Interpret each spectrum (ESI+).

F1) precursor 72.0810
54.0343, 3; 55.0183, 4; 55.0547, 19 C4H7+ (loss of NH3); 56.0500, 12 C3H6N+ (loss of CH4); 57.0578, 6; 58.0297, 1; 70.0660, 1; 72.0810, 100 C4H10N+ precursor
Annotation?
Ion C4H10N+, likely [M+H]+ of C4H9N; structure open. (p = 0.91). tR 6.0 min.
Chance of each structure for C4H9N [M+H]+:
- Pyrrolidine, C1CCNC1 0.26
- 3-Buten-1-amine, C=CCCN 0.08
- cyclopropyl(methanidyl)azanium, [CH2-][NH2+]C1CC1 0.03
- something else 0.63

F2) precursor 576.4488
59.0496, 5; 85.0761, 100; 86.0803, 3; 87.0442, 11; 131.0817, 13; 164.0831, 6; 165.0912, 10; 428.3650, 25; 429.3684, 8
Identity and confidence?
Low-mass fragments fit 87.0442 C4H7O2+, 85.0761 C4H9N2+. No confident formula. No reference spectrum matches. tR 6.0 min.

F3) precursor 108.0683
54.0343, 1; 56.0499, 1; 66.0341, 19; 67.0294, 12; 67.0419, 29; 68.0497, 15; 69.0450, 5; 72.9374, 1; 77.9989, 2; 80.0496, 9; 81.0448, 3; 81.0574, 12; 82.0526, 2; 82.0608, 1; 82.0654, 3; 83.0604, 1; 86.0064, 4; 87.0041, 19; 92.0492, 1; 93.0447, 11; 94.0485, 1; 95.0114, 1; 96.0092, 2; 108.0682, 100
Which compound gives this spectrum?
Mass differences fit HCN to 81.0574. Low-mass fragments fit 81.0448 C4H5N2+, 80.0496 C5H6N+, 69.0450 C3H5N2+, 68.0497 C4H6N+, 67.0294 C3H3N2+, 66.0341 C4H4N+. No confident formula. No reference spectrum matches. tR 6.1 min.

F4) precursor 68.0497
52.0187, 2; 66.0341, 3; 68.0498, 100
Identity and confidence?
Ion C4H6N+, likely [M+H]+ of C4H5N; structure open. tR 6.1 min.

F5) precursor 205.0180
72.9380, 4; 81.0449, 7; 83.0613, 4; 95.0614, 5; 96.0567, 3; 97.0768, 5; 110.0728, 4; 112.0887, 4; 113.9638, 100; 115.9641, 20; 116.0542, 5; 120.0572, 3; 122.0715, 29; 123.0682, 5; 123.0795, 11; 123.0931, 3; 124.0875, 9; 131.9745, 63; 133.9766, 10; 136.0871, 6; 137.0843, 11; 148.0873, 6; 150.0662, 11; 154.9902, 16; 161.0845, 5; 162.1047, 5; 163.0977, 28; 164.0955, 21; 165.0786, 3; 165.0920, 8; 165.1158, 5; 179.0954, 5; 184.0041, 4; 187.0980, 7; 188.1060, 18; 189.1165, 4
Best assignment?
Probably not a sample metabolite as such: iron adduct ion, FeC7H9N4+. A better scan would help confirm this. (p = 0.70). tR 6.0 min.

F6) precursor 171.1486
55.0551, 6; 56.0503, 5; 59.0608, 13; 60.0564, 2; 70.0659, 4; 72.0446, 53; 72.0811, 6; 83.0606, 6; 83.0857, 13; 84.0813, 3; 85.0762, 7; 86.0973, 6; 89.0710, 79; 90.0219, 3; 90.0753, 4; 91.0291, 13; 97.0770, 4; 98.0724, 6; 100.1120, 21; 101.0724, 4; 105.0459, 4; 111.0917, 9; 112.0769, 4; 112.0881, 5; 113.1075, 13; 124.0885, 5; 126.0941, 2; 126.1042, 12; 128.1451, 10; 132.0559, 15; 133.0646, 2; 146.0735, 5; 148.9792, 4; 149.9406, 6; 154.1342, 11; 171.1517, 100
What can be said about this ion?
Low-mass fragments fit 113.1075 C6H13N2+, 111.0917 C6H11N2+, 100.1120 C6H14N+, 97.0770 C5H9N2+, 89.0710 C3H9N2O+, 86.0973 C5H12N+, 85.0762 C4H9N2+, 83.0857 C6H11+, 83.0606 C4H7N2+, 72.0811 C4H10N+, 72.0446 C3H6NO+, 59.0608 C2H7N2+, 56.0503 C3H6N+, 55.0551 C4H7+. Tentative formulas, best first: C9H19N2O+, score 0.46. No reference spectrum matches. tR 5.9 min.

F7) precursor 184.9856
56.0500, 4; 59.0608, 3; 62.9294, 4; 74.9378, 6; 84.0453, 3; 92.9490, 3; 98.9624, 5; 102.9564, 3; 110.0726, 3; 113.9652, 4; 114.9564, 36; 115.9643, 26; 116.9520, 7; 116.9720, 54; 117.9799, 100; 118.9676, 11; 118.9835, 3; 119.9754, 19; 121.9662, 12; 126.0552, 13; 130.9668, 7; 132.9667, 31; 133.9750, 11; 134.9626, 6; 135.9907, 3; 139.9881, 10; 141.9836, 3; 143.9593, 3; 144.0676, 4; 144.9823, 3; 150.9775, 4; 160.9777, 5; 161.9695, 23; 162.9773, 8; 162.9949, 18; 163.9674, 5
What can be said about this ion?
Reads as inorganic or metal-containing ion. (p = 0.80). tR 6.0 min.

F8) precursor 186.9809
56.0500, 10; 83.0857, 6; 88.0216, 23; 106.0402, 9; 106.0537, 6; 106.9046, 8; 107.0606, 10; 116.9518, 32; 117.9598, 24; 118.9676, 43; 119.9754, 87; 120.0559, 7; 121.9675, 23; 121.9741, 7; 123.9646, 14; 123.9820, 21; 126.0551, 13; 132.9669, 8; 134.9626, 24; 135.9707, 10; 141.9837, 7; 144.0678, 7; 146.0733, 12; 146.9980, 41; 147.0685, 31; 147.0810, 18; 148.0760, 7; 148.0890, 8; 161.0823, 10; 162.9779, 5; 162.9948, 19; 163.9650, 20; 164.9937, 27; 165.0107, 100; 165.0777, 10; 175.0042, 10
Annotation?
No confident formula. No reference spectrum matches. tR 6.0 min.

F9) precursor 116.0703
55.0548, 5 C4H7+ (loss of CH3NO2); 56.0499, 5 C3H6N+ (loss of C2H4O2); 57.0452, 2; 58.0656, 4 C3H8N+ (loss of C2H2O2); 59.0370, 7; 59.0608, 5; 60.0448, 6 C2H6NO+ (loss of C3H4O); 67.0294, 3; 70.0654, 100 C4H8N+ pyrrolinium (proline/pyrrolidine immonium); 71.0613, 3; 71.0687, 5; 72.0453, 2; 72.0810, 35 C4H10N+ (loss of CO2); 73.0406, 3; 73.0762, 8; 74.0604, 3; 74.0966, 5; 75.0112, 2; 75.0555, 12; 76.0396, 2; 77.0136, 7; 78.0107, 2; 85.0400, 2; 87.0923, 1; 88.0765, 2; 97.0772, 2; 98.0611, 1; 98.0964, 8; 99.0927, 2; 100.0393, 6 C4H6NO2+ (loss of CH4); 100.0768, 3; 100.1121, 10; 116.0707, 12 C5H10NO2+ precursor
Annotation?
Likely Proline, O=C(O)C1CCCN1 (C5H9NO2, [M+H]+). (p = 0.71). tR 6.0 min.
Chance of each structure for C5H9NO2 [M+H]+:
- Proline, O=C(O)C1CCCN1 0.71
- 2-(prop-1-enylamino)acetic acid, CC=CNCC(=O)O 0.05
- something else 0.24

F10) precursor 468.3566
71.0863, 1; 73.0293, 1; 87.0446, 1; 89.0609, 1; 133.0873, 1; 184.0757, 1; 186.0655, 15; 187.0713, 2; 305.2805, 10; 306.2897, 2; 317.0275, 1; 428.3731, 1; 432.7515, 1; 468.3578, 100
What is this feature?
Low-mass fragments fit 87.0446 C4H7O2+, 73.0293 C3H5O2+, 71.0863 C5H11+. No confident formula. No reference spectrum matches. tR 6.0 min.

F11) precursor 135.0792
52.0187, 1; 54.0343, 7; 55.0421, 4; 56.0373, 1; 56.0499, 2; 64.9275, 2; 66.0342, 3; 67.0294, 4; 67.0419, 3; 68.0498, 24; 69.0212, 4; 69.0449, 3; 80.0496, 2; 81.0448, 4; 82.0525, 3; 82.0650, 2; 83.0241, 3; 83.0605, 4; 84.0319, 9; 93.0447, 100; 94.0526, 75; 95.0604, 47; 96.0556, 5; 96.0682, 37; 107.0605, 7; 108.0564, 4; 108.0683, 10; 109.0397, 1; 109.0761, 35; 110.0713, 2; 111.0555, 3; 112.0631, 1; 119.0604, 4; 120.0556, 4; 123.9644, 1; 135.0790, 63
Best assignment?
Low-mass fragments fit 95.0604 C5H7N2+, 68.0498 C4H6N+. No confident formula. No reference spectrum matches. tR 6.0 min.

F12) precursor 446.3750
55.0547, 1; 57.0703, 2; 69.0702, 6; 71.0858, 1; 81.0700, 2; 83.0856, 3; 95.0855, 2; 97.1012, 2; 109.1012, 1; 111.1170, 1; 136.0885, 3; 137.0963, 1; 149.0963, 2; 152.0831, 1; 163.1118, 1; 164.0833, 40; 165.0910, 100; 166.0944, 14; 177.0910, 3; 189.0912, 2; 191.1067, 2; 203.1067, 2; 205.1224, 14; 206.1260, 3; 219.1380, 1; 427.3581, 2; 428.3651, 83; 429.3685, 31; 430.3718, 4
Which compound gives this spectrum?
Mass differences fit H2O to 428.3651. Tentative formulas, best first: C27H48N3O2+, score 0.79. Top candidate: [M+H]+ of C27H47N3O2. Assuming C27H48N3O2+: peaks explained: 428.3651 C27H46N3O+, 205.1224 C13H17O2+, 165.0910 C10H13O2+, 69.0702 C5H9+. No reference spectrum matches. tR 6.0 min.

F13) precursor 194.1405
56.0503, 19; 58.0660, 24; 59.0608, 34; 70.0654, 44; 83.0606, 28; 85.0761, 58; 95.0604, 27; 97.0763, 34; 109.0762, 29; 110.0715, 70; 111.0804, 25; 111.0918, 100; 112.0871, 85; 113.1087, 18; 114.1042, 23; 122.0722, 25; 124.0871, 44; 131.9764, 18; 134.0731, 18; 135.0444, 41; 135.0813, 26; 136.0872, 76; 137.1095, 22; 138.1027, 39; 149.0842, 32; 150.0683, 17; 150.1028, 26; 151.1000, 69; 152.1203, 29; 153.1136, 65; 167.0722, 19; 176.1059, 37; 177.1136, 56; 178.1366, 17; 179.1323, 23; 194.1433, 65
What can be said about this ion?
Mass differences fit NH3 to 177.1136. Low-mass fragments fit 135.0813 C9H11O+, 111.0918 C6H11N2+, 109.0762 C6H9N2+, 97.0763 C5H9N2+, 95.0604 C5H7N2+, 85.0761 C4H9N2+, 83.0606 C4H7N2+, 59.0608 C2H7N2+, 58.0660 C3H8N+. Tentative formulas, best first: C9H16N5+, score 0.10. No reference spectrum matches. tR 5.9 min.

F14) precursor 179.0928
56.0499, 2; 58.0656, 2; 68.0498, 4 C4H6N+ (loss of C4H5N3O); 69.0450, 3; 70.0653, 2; 81.0449, 3; 95.0603, 27 C5H7N2+ (loss of C3H4N2O); 96.0555, 6 C4H6N3+ (loss of C4H5NO); 96.0636, 2; 97.0397, 2; 97.0760, 5 C5H9N2+ (loss of C3H2N2O); 99.0553, 2; 109.0760, 2; 110.0713, 7 C5H8N3+ (loss of C3H3NO); 111.0917, 3; 111.9684, 5; 112.0870, 4 C5H10N3+ (loss of C3HNO); 116.9720, 6; 120.0558, 7 C6H6N3+ (loss of C2H5NO); 121.0760, 2; 122.0714, 4; 123.0918, 1; 124.0872, 2; 129.9791, 2; 136.0871, 6 C7H10N3+ (loss of HNCO); 137.0824, 100 C6H9N4+ (loss of C2H2O); 138.0663, 2; 138.0858, 8; 138.1028, 6; 139.0621, 2; 139.0980, 4; 139.9877, 2; 161.0820, 4 C8H9N4+ (loss of H2O); 162.1025, 2; 163.0973, 1; 179.0928, 17 C8H11N4O+ precursor
What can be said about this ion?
Ion C8H11N4O+, likely [M+H]+ of C8H10N4O; structure open. (p = 0.85). tR 5.9 min.

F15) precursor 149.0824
66.0342, 1; 67.0294, 100 C3H3N2+ (loss of C4H6N2); 68.0327, 4; 68.0497, 4 C4H6N+ (loss of C3H3N3); 69.0450, 2; 81.0449, 2; 82.0652, 1; 83.0605, 2; 85.0397, 1; 91.0542, 3; 95.0603, 1; 107.0604, 5 C6H7N2+ (loss of CH2N2); 108.0564, 4; 108.0683, 12; 109.0637, 2; 109.0764, 7 C6H9N2+ (loss of CN2); 110.0714, 5 C5H8N3+ (loss of C2HN); 110.0839, 2; 111.0792, 8; 122.0714, 6 C6H8N3+ (loss of HCN); 123.0919, 1; 124.0870, 2; 134.0717, 2; 140.0820, 1; 149.0822, 13 C7H9N4+ precursor
Which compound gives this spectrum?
Ion C7H9N4+, likely [M+H]+ of C7H8N4; structure open. (p = 0.80). tR 5.9 min.
Chance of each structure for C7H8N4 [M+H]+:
- (2,6-dimethylpyrimidin-4-yl)cyanamide, Cc1cc(NC#N)nc(C)n1 0.22
- (4,6-Dimethylpyrimidin-2-yl)cyanamide, Cc1cc(C)nc(NC#N)n1 0.14
- 5,7-dimethyl-[1,2,4]triazolo[1,5-a]pyrimidine, Cc1cc(C)n2ncnc2n1 0.10
- something else 0.54

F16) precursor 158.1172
56.0500, 19 C3H6N+ (loss of C5H10O2); 59.0608, 4; 66.0342, 13 C4H4N+ (loss of C4H12O2); 67.0294, 5; 69.0702, 14 C5H9+ (loss of C3H7NO2); 70.0654, 7 C4H8N+ (loss of C4H8O2); 71.0606, 6; 72.0810, 4; 77.0137, 5; 85.0760, 2; 86.0965, 45 C5H12N+ (loss of C3H4O2); 87.0553, 17; 87.0996, 3; 90.9766, 3; 91.0291, 2; 92.0369, 4; 93.0448, 2; 102.0550, 19 C4H8NO2+ (loss of C4H8); 109.0396, 3; 112.0761, 3; 112.1122, 100 C7H14N+ (loss of CH2O2); 113.1154, 10; 114.1280, 3; 118.0401, 13; 119.0481, 7; 120.0558, 16; 130.1230, 7 C7H16NO+ (loss of CO); 131.9744, 6; 132.0559, 7; 133.0637, 20; 135.9818, 4; 136.0508, 12; 136.9772, 3; 138.0664, 14; 149.9849, 4; 158.1175, 16 C8H16NO2+ precursor
Best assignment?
Ion C8H16NO2+, likely [M+H]+ of C8H15NO2; structure open. (p = 0.85). tR 6.0 min.
Chance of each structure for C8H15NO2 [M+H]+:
- 2-methyl-4-(2-methylpropyl)-1,3-oxazolidin-5-one, CC(C)CC1NC(C)OC1=O 0.19
- something else 0.81

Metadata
Organism: Mus musculus
Instrument: Q-Exactive
Study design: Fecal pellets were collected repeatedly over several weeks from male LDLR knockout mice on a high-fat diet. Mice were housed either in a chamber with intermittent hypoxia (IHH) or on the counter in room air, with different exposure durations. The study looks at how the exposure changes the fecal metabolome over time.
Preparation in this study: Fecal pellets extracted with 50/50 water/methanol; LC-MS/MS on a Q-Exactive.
Run details: material: feces; genotype: LDLR knockout; setting: On counter; cage: 3; time: collection 7; treatment: room air control; medium: high-fat diet; extract: 50/50 water/methanol; dose: 8 weeks; latitude and longitude as deposited: 32.84 N, 117.26 W
Title: Mouse Fecal Metabolites
Repository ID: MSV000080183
